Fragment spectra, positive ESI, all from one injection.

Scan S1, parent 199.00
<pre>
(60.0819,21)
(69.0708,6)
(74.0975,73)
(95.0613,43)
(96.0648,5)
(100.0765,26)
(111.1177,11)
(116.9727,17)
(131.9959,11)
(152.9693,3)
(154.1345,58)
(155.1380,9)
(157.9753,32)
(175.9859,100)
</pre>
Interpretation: No formula scored well. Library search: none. Eluted at 8.8 min.

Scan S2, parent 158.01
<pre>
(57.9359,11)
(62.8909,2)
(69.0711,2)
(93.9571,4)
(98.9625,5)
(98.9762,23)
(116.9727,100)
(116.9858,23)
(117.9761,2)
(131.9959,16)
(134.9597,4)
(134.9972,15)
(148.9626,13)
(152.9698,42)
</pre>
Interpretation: Likely inorganic or metal-containing ion. Eluted at 8.8 min.

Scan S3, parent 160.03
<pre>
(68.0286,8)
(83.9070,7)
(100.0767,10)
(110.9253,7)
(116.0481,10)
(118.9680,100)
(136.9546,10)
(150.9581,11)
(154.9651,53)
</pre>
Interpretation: Likely inorganic or metal-containing ion. Eluted at 8.8 min.

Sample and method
Organism or sample type: Microbacterium_sp
Acquired on: Q Exactive
Preparation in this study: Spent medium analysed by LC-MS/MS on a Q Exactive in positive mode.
Material: spent medium
Strain: URHA0036
Treatment: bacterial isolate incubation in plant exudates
Method: Q Exactive, positive mode, LC-MS/MS
Project: Avena isolates exudates uptake
